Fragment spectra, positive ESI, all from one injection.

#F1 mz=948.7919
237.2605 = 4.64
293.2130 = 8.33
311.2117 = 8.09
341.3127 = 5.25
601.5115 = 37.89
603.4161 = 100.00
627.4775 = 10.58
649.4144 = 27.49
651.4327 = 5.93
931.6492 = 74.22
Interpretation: Ion formula probably C61H106NO6+. This scan alone may not settle the call. Much of the strong signal is not assigned to this ion. Observed at 24.1 min.

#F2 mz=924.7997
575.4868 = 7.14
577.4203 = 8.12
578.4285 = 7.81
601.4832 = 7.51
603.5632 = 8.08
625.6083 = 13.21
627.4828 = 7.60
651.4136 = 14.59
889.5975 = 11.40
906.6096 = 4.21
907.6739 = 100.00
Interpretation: Ion formula probably C59H106NO6+. Much of the strong signal is not assigned to this ion. Observed at 24.3 min.

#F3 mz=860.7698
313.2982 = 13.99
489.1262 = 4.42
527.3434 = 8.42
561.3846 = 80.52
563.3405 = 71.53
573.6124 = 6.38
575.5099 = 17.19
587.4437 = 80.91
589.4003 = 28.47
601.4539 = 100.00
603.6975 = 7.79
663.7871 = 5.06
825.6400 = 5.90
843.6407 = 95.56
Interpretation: Ion formula probably C54H102NO6+. Much of the strong signal is not assigned to this ion. Observed at 24.4 min.

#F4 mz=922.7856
251.0903 = 4.07 C13H15O5+
311.0789 = 7.46
575.5286 = 18.44 C34H71O6+
577.4847 = 100.00 C36H65O5+
623.3951 = 10.74
649.5115 = 10.62
905.6663 = 38.65
Interpretation: Likely formula C59H100O6 ([M+NH4]+, ion C59H104NO6+). Estimated probability 0.79. Observed at 24.4 min.

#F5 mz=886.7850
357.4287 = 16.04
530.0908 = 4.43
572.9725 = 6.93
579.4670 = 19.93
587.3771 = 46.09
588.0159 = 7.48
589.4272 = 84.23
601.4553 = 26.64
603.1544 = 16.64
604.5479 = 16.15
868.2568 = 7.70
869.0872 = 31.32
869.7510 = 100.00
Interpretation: Ion formula probably C56H104NO6+. Observed at 24.5 min.

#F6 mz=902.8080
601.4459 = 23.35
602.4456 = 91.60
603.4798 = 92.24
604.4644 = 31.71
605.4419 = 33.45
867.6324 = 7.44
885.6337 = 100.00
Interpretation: Ion formula probably C57H108NO6+. This scan alone may not settle the call. Much of the strong signal is not assigned to this ion. Observed at 24.6 min.

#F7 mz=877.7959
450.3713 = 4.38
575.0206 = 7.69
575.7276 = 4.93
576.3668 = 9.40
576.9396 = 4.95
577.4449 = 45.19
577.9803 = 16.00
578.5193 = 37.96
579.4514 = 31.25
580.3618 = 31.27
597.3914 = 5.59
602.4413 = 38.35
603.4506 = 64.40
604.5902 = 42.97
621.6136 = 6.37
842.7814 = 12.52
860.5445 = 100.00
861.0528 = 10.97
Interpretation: Ion formula probably C55H106NO6+. What was isolated is the M+1 isotope of that ion. Observed at 24.8 min.

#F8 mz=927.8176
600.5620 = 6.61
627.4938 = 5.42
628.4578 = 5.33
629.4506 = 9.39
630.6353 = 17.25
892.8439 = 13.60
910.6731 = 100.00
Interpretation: Ion formula probably C59H108NO6+. What was isolated is the M+1 isotope of that ion. Observed at 25.2 min.

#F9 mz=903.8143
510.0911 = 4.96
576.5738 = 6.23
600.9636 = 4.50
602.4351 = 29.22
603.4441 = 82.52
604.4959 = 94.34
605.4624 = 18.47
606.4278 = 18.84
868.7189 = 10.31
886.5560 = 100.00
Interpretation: Ion formula probably C57H108NO6+. What was isolated is the M+1 isotope of that ion. Observed at 25.4 min.

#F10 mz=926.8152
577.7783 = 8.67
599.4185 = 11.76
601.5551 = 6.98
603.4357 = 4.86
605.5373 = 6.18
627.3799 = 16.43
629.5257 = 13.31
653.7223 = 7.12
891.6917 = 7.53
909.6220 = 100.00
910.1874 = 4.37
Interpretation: Ion formula probably C59H108NO6+. Much of the strong signal is not assigned to this ion. Observed at 25.5 min.

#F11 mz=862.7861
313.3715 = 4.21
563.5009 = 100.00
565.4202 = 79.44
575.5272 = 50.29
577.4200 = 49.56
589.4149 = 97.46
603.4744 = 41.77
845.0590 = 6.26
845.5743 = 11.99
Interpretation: Ion formula probably C54H104NO6+. Observed at 25.6 min.

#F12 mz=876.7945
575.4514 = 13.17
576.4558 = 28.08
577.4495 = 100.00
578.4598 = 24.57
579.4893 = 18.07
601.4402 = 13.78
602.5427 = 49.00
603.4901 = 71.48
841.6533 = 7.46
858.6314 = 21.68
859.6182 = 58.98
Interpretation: Ion formula probably C55H106NO6+. This scan alone may not settle the call. Much of the strong signal is not assigned to this ion. Observed at 25.7 min.

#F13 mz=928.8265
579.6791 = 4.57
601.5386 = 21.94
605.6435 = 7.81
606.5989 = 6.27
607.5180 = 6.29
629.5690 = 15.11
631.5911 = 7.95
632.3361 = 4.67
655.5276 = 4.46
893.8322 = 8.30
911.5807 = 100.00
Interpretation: Ion formula probably C59H110NO6+. This scan alone may not settle the call. Much of the strong signal is not assigned to this ion. Observed at 25.7 min.

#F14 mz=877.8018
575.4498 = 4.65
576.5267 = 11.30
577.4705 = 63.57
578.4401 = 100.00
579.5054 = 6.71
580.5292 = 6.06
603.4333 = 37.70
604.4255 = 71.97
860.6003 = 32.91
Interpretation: Ion formula probably C55H106NO6+. What was isolated is the M+1 isotope of that ion. Observed at 25.7 min.

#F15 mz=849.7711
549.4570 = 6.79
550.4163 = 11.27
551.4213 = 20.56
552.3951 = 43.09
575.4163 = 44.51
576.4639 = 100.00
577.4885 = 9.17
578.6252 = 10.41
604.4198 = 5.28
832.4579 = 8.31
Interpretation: Ion formula probably C53H102NO6+. What was isolated is the M+1 isotope of that ion. Observed at 25.7 min.

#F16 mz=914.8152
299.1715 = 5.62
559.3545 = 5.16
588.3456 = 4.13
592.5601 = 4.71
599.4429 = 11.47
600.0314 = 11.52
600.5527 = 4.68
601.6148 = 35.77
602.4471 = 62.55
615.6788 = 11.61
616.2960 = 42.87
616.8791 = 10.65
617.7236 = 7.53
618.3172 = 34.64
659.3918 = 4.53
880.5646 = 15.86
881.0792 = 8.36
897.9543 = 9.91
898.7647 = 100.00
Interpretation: Ion formula probably C58H108NO6+. Much of the strong signal is not assigned to this ion. Observed at 25.8 min.

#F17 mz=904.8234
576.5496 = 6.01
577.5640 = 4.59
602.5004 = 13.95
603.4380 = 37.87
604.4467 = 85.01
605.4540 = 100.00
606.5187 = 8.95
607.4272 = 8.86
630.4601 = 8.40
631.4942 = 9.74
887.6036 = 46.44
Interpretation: Ion formula probably C57H108NO6+. What was isolated is the M+2 isotope of that ion. Observed at 25.8 min.

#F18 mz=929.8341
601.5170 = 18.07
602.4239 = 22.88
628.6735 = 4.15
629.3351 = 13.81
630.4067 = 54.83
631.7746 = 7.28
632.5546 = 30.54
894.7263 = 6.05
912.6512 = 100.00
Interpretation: Ion formula probably C59H110NO6+. What was isolated is the M+1 isotope of that ion. Observed at 25.8 min.

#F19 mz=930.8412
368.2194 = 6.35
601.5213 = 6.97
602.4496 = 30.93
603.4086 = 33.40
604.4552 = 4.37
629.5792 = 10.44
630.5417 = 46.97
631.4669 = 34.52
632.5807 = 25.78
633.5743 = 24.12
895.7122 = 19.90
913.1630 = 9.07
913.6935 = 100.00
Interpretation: Ion formula probably C59H112NO6+. Much of the strong signal is not assigned to this ion. Observed at 26.0 min.

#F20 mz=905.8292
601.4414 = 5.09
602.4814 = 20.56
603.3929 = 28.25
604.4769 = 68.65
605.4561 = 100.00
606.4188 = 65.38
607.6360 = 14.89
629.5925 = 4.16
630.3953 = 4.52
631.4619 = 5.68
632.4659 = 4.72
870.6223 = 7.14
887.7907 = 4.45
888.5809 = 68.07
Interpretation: Ion formula probably C57H110NO6+. What was isolated is the M+1 isotope of that ion. Observed at 26.1 min.

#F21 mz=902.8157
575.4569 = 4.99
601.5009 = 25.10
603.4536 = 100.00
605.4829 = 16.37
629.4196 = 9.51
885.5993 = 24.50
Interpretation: Ion formula probably C57H108NO6+. This scan alone may not settle the call. Much of the strong signal is not assigned to this ion. Observed at 26.5 min.

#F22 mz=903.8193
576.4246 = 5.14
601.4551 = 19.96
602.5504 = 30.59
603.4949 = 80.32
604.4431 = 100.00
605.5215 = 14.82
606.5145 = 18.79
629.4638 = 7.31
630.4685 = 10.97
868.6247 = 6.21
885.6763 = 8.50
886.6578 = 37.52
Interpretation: Ion formula probably C57H108NO6+. What was isolated is the M+1 isotope of that ion. Observed at 26.5 min.

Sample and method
Organism: Mus musculus
Instrument: LTQ-FT Thermo Scientific
Study design: Lipid droplets were isolated from hepatocytes of mice that were fed normal chow, fasted, or fed a high-fat diet. Lipidomic profiles of triacylglycerols and phospholipids were compared to see how nutritional stress changes the lipid droplet lipidome.
Treatment: fasted, normal chow diet
Material: hepatocyte lipid droplets
Method: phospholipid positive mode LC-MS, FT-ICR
Genotype: wild type
Dataset: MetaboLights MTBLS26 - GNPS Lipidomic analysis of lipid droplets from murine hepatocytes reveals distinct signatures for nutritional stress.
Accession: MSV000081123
